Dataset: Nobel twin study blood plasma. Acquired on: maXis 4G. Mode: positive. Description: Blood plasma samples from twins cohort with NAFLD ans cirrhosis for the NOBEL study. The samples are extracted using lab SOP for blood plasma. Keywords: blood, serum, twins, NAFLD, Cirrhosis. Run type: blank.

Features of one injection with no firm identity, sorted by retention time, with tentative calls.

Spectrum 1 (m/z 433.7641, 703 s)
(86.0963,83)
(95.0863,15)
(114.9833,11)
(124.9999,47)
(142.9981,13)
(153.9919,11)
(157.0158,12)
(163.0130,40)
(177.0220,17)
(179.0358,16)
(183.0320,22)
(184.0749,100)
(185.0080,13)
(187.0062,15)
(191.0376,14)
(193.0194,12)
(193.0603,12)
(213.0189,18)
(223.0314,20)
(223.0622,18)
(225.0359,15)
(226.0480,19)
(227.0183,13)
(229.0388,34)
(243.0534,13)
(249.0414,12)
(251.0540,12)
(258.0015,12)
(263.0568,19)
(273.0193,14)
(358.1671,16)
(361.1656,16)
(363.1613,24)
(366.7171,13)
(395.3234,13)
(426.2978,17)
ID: No confident formula. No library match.

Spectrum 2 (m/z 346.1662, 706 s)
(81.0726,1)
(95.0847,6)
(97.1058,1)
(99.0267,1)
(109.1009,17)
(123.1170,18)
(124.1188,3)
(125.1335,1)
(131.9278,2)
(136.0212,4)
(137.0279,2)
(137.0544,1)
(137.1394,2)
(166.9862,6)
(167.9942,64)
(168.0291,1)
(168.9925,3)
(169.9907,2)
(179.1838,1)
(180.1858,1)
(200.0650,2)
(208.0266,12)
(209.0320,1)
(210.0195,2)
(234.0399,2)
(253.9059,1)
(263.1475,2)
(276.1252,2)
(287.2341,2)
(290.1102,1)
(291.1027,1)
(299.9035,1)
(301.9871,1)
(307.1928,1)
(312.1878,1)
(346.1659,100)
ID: Ion formula probably C19H24NO5+. The call may need more than this one scan.

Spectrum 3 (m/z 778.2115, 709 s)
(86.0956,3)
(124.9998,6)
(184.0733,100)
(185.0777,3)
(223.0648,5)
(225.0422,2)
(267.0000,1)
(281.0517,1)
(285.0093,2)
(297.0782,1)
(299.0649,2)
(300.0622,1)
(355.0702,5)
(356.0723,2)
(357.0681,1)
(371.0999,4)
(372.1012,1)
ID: Reads as siloxane background ion. This scan alone may not settle the call. Confidence 0.93.

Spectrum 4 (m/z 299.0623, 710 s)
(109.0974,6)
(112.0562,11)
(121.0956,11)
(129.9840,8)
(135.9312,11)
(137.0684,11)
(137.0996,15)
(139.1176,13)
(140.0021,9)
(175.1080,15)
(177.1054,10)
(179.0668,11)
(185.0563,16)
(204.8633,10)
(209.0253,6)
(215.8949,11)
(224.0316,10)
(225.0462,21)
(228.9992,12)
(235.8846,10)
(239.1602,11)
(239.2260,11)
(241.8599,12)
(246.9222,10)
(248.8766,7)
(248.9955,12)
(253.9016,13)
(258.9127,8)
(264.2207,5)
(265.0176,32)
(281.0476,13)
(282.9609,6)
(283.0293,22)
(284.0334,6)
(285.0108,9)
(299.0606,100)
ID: Ion formula probably C20H12OP+. May be an in-source fragment. Some main peaks are unassigned, so the spectrum may be mixed.

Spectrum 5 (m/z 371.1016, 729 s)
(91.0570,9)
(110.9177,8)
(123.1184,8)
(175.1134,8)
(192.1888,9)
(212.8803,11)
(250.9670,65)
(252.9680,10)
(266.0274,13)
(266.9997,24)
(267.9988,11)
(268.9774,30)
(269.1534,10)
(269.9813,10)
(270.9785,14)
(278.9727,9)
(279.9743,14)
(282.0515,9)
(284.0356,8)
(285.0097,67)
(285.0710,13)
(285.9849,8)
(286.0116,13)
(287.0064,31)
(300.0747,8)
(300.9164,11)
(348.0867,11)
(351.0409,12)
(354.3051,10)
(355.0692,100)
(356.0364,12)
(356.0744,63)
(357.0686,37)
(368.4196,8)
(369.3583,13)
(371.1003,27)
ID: Reads as siloxane background ion. This scan alone may not settle the call. Confidence 0.93.

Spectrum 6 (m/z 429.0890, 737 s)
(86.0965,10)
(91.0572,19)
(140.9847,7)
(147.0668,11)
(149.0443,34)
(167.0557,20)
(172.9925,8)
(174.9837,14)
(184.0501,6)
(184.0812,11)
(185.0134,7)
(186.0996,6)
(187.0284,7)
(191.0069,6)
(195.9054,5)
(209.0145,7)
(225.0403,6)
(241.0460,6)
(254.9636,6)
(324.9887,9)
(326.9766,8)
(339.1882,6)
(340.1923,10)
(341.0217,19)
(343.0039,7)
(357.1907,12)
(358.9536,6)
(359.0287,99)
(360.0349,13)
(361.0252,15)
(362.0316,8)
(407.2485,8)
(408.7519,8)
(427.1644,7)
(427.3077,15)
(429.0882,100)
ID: Mass differences fit C5H8 to 361.0252. No confident formula. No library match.

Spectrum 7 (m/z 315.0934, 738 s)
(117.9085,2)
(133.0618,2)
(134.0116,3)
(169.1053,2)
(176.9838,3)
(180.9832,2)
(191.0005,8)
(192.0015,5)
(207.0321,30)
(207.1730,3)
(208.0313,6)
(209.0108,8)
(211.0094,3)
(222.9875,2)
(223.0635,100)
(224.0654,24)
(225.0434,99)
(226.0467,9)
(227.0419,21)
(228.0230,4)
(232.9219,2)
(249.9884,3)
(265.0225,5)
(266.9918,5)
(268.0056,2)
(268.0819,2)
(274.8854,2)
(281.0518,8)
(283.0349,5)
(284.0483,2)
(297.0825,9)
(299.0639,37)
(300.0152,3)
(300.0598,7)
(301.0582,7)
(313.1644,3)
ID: Reads as siloxane background ion. Confidence 0.95.

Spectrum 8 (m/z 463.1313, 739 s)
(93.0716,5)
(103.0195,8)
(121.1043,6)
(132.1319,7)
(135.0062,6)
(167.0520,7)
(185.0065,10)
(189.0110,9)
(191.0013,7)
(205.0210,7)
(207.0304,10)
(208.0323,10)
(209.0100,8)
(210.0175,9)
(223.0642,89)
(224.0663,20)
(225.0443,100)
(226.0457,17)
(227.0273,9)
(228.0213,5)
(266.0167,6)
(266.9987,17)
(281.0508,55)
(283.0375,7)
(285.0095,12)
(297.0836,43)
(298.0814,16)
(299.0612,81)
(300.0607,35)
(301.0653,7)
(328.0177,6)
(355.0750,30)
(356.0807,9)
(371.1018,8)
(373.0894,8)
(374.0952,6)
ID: No confident formula. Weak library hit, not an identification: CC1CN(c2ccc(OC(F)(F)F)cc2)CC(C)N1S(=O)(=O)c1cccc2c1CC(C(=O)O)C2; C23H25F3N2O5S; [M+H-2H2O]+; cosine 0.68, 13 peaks.

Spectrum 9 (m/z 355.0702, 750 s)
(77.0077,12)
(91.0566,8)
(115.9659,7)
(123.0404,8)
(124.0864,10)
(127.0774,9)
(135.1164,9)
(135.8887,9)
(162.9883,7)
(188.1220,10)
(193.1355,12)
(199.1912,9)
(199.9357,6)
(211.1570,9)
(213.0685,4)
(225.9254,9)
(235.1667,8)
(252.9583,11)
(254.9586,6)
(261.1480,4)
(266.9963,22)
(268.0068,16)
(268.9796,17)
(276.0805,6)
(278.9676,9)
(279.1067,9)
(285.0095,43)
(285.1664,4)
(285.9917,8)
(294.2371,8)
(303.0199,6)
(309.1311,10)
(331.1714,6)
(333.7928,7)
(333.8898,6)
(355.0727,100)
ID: No confident formula. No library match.

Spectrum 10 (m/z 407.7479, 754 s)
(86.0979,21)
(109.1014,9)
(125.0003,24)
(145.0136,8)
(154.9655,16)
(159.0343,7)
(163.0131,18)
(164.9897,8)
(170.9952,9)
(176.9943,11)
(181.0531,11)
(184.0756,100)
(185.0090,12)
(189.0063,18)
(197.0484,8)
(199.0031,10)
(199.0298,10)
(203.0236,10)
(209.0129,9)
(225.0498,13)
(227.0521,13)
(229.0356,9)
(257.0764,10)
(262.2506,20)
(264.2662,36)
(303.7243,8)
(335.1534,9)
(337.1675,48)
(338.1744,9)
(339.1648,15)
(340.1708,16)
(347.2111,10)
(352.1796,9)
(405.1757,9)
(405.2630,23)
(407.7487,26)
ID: No confident formula. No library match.

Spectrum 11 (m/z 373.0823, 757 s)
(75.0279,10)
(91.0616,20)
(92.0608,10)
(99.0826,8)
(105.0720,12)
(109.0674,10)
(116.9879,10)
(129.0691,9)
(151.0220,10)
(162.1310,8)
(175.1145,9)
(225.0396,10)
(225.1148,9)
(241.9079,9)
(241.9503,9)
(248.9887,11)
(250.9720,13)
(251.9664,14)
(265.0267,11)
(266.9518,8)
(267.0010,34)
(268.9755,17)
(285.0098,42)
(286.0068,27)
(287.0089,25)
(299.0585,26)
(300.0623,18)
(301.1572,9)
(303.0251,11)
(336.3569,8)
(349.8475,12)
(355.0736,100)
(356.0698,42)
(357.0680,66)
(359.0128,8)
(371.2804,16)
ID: Reads as siloxane background ion. This scan alone may not settle the call. Confidence 0.93.

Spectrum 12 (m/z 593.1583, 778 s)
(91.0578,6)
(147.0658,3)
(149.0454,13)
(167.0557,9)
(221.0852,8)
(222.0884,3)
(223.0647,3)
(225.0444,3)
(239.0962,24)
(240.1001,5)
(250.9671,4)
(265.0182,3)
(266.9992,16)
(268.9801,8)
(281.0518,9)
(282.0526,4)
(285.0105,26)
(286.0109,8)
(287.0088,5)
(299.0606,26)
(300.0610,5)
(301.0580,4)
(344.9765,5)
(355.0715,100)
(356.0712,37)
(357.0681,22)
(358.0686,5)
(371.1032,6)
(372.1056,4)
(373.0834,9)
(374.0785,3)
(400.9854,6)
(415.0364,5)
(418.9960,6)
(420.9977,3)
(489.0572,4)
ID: Reads as siloxane background ion. Confidence 0.95.

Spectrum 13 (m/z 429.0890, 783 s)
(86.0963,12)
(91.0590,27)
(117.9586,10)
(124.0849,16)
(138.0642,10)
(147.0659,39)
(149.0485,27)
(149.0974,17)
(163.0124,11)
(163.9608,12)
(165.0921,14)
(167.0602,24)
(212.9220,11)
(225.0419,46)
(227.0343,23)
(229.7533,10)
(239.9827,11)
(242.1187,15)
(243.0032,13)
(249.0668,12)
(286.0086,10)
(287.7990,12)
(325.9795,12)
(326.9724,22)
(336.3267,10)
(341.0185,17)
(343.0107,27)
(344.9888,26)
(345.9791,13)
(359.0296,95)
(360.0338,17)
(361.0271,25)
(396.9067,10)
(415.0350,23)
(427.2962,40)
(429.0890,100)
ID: Mass differences fit C5H8 to 361.0271. No confident formula. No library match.

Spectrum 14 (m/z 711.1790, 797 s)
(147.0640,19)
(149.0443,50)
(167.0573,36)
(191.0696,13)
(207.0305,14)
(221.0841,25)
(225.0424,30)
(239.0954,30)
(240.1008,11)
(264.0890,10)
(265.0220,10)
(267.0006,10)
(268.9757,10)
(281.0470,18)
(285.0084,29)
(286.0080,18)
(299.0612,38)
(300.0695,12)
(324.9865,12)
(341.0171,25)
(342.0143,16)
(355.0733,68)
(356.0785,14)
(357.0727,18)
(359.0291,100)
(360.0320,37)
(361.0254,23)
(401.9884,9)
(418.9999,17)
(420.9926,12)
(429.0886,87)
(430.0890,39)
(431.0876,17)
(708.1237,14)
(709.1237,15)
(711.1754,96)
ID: Reads as siloxane background ion. Confidence 0.95.

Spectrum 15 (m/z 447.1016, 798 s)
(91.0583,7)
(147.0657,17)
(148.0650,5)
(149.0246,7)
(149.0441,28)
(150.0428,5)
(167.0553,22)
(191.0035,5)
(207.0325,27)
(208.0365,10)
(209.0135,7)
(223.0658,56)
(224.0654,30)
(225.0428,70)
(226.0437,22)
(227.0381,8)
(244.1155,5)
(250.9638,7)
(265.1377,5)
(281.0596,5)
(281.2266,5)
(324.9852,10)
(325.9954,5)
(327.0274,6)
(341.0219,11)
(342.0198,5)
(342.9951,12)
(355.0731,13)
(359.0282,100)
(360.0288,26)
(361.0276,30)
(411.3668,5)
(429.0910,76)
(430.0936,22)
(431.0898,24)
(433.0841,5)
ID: Reads as siloxane background ion. Confidence 0.95.
